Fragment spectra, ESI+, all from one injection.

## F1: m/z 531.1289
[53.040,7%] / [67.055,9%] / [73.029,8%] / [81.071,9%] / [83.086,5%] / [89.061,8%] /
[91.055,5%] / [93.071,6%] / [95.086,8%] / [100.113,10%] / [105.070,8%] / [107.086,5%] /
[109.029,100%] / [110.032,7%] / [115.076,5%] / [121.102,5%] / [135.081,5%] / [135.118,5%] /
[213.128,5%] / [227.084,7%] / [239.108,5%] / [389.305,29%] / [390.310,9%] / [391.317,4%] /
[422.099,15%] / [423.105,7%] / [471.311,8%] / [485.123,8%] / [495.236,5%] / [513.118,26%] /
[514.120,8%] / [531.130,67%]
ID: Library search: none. Formula: undetermined. Neutral losses: H2O to 513.118. Fragments with one fitting formula: 135.081 C9H11O+, 121.102 C9H13+, 109.029 C6H5O2+, 107.086 C8H11+, 105.070 C8H9+, 100.113 C6H14N+, 95.086 C7H11+, 93.071 C7H9+, 89.061 C4H9O2+, 81.071 C6H9+, 73.029 C3H5O2+, 67.055 C5H7+, 53.040 C4H5+. Retention 13.0 min.

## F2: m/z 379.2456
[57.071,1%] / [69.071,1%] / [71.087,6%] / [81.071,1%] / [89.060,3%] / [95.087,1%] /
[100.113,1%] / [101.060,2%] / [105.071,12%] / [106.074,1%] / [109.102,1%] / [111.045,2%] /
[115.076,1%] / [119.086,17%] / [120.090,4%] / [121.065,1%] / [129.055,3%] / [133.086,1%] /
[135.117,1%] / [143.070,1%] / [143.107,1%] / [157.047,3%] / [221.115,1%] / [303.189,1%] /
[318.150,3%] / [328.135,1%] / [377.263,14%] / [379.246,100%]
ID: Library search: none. Formula: undetermined. Fragments with one fitting formula: 135.117 C10H15+, 129.055 C6H9O3+, 119.086 C9H11+, 111.045 C6H7O2+, 105.071 C8H9+, 101.060 C5H9O2+, 95.087 C7H11+, 89.060 C4H9O2+, 71.087 C5H11+, 57.071 C4H9+. Retention 13.1 min.

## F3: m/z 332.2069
[57.071,4%] "C4H9+" / [67.055,5%] "C5H7+" / [71.087,56%] "C5H11+" / [81.071,4%] "C6H9+" / [83.050,8%] "C5H7O+" / [83.086,4%] "C6H11+" /
[87.045,5%] "C4H7O2+" / [93.070,5%] "C7H9+" / [95.086,6%] "C7H11+" / [97.102,7%] "C7H13+" / [98.985,8%] / [101.061,9%] "C5H9O2+" /
[105.071,17%] "C8H9+" / [107.086,5%] "C8H11+" / [109.101,4%] "C8H13+" / [111.045,45%] "C6H7O2+" / [117.055,7%] "C5H9O3+" / [129.055,100%] "C6H9O3+" /
[129.092,6%] "C7H13O2+" / [130.058,8%] / [139.076,5%] "C8H11O2+ (C8H19NO4 lost)" / [153.091,12%] "C9H13O2+ (C7H17NO4 lost)" / [199.097,14%] "C10H15O4+ (C6H15NO2 lost)"
ID: Ion C16H30NO6+, likely [M+NH4]+ of C16H26O6; structure open. Retention 12.9 min.

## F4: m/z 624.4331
[72.082,100%] "C4H10N+" / [86.097,45%] "C5H12N+" / [112.076,4%] "C6H10NO+" / [157.134,5%] "C8H17N2O+" / [161.092,17%] "C6H13N2O3+" / [185.129,13%] "C9H17N2O2+" /
[185.165,6%] "C10H21N2O+" / [213.160,8%] "C11H21N2O2+" / [224.201,5%] "C14H26NO+" / [229.155,6%] "C11H21N2O3+" / [252.196,17%] "C15H26NO2+" / [269.222,4%] /
[270.205,5%] / [323.269,15%] / [351.264,30%] "C20H35N2O3+" / [352.268,7%] / [355.263,7%] "C24H35O2+" / [369.274,19%] /
[483.357,4%]
ID: Ion C32H58N5O7+, likely [M+H]+ of C32H57N5O7; structure open. This scan alone may not settle the call. Retention 13.1 min.

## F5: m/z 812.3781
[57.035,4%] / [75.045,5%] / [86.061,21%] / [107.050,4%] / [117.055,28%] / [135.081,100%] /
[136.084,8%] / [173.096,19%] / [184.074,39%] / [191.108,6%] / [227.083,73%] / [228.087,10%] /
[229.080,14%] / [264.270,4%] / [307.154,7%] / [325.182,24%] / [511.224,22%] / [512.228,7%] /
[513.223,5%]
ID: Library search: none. Formula: undetermined. Fragments with one fitting formula: 117.055 C5H9O3+, 86.061 C4H8NO+, 75.045 C3H7O2+. Retention 13.1 min.

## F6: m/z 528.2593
[57.035,5%] "C3H5O+" / [59.050,14%] "C3H7O+" / [83.086,11%] "C6H11+" / [100.113,100%] "C6H14N+" / [101.116,7%] / [105.071,6%] "C8H9+" /
[115.076,9%] "C6H11O2+" / [117.091,4%] "C6H13O2+" / [135.081,6%] "C9H11O+" / [157.086,7%] "C8H13O3+" / [211.112,20%] "C15H15O+" / [213.128,13%] "C15H17O+" /
[227.083,8%] / [229.080,6%] / [239.107,16%] "C16H15O2+" / [339.269,7%] "C24H35O+ (C5H3NO7 lost)" / [389.305,11%] / [431.316,7%] /
[432.319,4%]
ID: Tentative composition C29H38NO8+. This ion alone may not settle the call. Retention 13.1 min.

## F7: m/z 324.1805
[86.097,6%] "C5H12N+" / [105.071,100%] "C8H9+" / [106.074,10%] / [151.112,4%] "C10H15O+ (C7H11NO4 lost)" / [209.118,13%] "C12H17O3+ (C5H9NO2 lost)" / [237.112,18%] "C13H17O4+ (C4H9NO lost)"
ID: Tentative composition C17H26NO5+. Retention 13.0 min.

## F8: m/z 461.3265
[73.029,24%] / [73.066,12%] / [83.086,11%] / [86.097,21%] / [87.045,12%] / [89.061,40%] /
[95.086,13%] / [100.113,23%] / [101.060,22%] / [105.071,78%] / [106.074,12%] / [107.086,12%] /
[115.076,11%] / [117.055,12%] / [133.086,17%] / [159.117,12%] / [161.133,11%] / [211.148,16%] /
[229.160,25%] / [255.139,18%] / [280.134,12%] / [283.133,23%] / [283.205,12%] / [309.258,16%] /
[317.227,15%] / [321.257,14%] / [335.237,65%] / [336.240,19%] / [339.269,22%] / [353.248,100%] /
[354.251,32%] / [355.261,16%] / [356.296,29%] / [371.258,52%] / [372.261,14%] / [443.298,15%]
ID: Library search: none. Formula: undetermined. Fragments with one fitting formula: 161.133 C12H17+, 159.117 C12H15+, 117.055 C5H9O3+, 107.086 C8H11+, 105.071 C8H9+, 101.060 C5H9O2+, 100.113 C6H14N+, 95.086 C7H11+, 89.061 C4H9O2+, 87.045 C4H7O2+, 86.097 C5H12N+, 83.086 C6H11+, 73.066 C4H9O+, 73.029 C3H5O2+. Retention 13.0 min.

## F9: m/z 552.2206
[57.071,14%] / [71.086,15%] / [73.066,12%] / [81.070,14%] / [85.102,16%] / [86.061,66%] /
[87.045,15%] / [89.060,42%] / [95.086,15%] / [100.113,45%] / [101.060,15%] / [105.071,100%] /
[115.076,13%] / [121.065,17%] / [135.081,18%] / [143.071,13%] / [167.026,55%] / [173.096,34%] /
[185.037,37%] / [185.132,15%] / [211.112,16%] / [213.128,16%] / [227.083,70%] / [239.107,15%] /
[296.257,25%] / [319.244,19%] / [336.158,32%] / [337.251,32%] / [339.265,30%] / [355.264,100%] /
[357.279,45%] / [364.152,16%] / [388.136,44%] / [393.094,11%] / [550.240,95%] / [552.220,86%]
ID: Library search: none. Formula: undetermined. Fragments with one fitting formula: 143.071 C7H11O3+, 115.076 C6H11O2+, 105.071 C8H9+, 101.060 C5H9O2+, 100.113 C6H14N+, 95.086 C7H11+, 89.060 C4H9O2+, 87.045 C4H7O2+, 86.061 C4H8NO+, 85.102 C6H13+, 81.070 C6H9+, 73.066 C4H9O+, 71.086 C5H11+, 57.071 C4H9+. Retention 13.1 min.

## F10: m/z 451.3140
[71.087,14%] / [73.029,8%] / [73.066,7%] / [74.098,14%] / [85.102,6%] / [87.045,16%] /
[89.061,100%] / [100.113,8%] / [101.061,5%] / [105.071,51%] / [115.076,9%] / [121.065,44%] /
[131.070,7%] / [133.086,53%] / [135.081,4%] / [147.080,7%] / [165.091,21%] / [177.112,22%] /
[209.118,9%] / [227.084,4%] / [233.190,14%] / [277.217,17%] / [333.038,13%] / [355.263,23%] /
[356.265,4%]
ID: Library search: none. Ranked ion formulas (unconfirmed): C25H43N2O5+ (96% of fragment height). Fragments with one fitting formula: 121.065 C8H9O+, 105.071 C8H9+, 101.061 C5H9O2+, 100.113 C6H14N+, 89.061 C4H9O2+, 87.045 C4H7O2+, 85.102 C6H13+, 74.098 C4H12N+, 73.066 C4H9O+, 73.029 C3H5O2+, 71.087 C5H11+. Retention 13.0 min.

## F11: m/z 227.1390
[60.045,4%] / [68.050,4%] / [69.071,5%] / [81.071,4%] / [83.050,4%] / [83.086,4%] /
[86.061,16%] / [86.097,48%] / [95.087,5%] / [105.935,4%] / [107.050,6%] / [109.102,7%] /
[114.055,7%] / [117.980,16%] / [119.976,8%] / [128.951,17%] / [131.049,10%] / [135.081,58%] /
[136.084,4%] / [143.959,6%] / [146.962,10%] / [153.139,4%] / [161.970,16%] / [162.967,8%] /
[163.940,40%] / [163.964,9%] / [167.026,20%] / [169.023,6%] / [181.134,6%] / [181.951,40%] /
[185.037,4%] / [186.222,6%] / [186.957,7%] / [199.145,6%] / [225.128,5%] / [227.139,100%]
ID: Ion C11H19N2O3+, likely [M+H]+ of C11H18N2O3; structure open. Retention 12.9 min.

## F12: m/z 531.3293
[73.029,6%] "C3H5O2+" / [81.071,8%] "C6H9+" / [83.086,5%] "C6H11+" / [87.045,4%] "C4H7O2+" / [89.061,9%] / [93.071,6%] "C7H9+" /
[95.050,5%] "C6H7O+" / [95.086,5%] "C7H11+" / [100.113,13%] / [101.060,5%] "C5H9O2+" / [105.070,7%] "C8H9+" / [109.029,32%] "C6H5O2+" /
[115.076,5%] "C6H11O2+" / [119.086,5%] "C9H11+" / [121.065,5%] "C8H9O+" / [121.102,5%] "C9H13+" / [185.133,12%] "C14H17+" / [211.113,6%] "C15H15O+" /
[213.128,9%] "C15H17O+" / [239.107,8%] "C16H15O2+" / [241.120,4%] "C14H18NaO2+" / [263.107,5%] "C18H15O2+" / [318.147,9%] / [336.160,6%] /
[346.144,5%] / [355.263,7%] / [389.306,19%] / [390.310,7%] / [391.320,6%] "C23H44NaO3+ (C6H4O4 lost)" / [471.308,78%] "C27H44NaO5+ (C2H4O2 lost)" /
[472.312,24%] / [495.224,10%] / [513.122,9%] / [531.329,100%] "C29H48NaO7+ (precursor)"
ID: Ion C29H48NaO7+, likely [M+Na]+ of C29H48O7; structure open. Retention 13.1 min.

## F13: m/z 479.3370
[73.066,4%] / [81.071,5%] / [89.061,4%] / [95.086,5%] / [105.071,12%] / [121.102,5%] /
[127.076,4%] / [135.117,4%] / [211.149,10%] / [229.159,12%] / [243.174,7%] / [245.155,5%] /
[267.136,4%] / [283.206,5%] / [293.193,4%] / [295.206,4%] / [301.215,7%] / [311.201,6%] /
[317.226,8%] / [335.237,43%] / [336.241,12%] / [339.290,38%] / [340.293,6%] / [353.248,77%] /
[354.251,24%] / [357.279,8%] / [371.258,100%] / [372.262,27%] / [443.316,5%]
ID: Ion C28H47O6+, likely [M+H]+ of C28H46O6; structure open. Much of the strong signal is not assigned to this ion. Retention 12.9 min.

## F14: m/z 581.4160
[57.071,9%] / [59.050,5%] "C3H7O+" / [71.087,15%] "C5H11+" / [73.066,6%] "C4H9O+" / [76.040,6%] "C2H6NO2+" / [85.102,12%] "C6H13+" /
[89.060,33%] / [100.113,5%] "C6H14N+" / [105.070,7%] "C8H9+" / [115.076,43%] "C6H11O2+" / [130.086,5%] "C6H12NO2+" / [175.148,5%] "C13H19+" /
[201.164,9%] "C15H21+" / [215.179,5%] "C16H23+" / [227.083,5%] "C13H11N2O2+" / [267.135,5%] "C13H19N2O4+" / [321.257,12%] / [337.252,7%] /
[339.269,26%] / [340.272,4%] / [355.263,9%] / [368.294,5%] / [396.292,15%] / [397.294,5%] /
[414.300,25%] / [415.302,6%] / [468.347,64%] "C30H46NO3+ (C2H11NO4 lost)" / [469.351,24%] / [486.358,30%] "C30H48NO4+ (C2H9NO3 lost)" / [487.361,12%] /
[528.369,82%] "C32H50NO5+ (2 H2O + NH3 lost)" / [529.372,32%] / [540.348,5%] / [546.379,100%] "C32H52NO6+ (H2O + NH3 lost)" / [547.382,38%] / [548.384,8%]
ID: Ion C32H57N2O7+, likely [M+NH4]+ of C32H53NO7; structure open. Retention 13.1 min.

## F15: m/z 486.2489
[60.057,11%] / [69.071,6%] "C5H9+" / [73.029,16%] "C3H5O2+" / [73.066,20%] "C4H9O+" / [89.060,30%] / [97.065,33%] "C6H9O+" /
[100.113,27%] "C6H14N+" / [101.061,42%] "C5H9O2+" / [105.070,16%] "C8H9+" / [115.076,77%] "C6H11O2+" / [127.076,10%] "C7H11O2+" / [133.086,15%] /
[154.050,100%] "C7H8NO3+" / [159.117,46%] "C12H15+" / [170.044,6%] "C7H8NO4+" / [185.133,31%] "C14H17+" / [187.112,11%] "C13H15O+" / [196.061,14%] "C9H10NO4+" /
[211.112,15%] "C15H15O+" / [213.128,36%] "C15H17O+" / [224.093,9%] "C11H14NO4+" / [227.083,13%] / [239.106,26%] "C16H15O2+" / [245.154,21%] "C16H21O2+" /
[265.122,16%] "C18H17O2+" / [268.118,17%] "C13H18NO5+" / [318.149,13%] / [322.143,6%] / [334.143,6%] / [336.160,19%] "C21H22NO3+ (C6H14O4 lost)" /
[346.143,6%] / [364.154,13%] "C19H24O7+•" / [397.271,63%] / [398.274,16%] / [467.076,38%] / [468.081,14%]
ID: Ion C27H36NO7+, likely [M+H]+ of C27H35NO7; structure open. Retention 13.1 min.

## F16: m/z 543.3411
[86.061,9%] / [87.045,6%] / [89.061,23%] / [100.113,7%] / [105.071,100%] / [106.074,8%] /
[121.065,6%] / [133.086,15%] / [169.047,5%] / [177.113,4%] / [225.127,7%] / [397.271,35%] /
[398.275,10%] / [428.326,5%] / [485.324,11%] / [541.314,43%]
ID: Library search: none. Formula: undetermined. Fragments with one fitting formula: 105.071 C8H9+, 100.113 C6H14N+, 89.061 C4H9O2+, 87.045 C4H7O2+, 86.061 C4H8NO+. Retention 13.1 min.

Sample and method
Sample origin: Fusarium fujikuroi
Mass spectrometer: Q Exactive
Study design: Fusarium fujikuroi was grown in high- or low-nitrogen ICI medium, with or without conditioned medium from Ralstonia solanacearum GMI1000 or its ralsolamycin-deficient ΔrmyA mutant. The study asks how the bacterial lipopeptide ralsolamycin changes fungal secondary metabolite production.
Medium: low-nitrogen ICI medium (6 mM NH4NO3)
Material: culture extract
Treatment: unconditioned medium control
Dataset: Fusarium
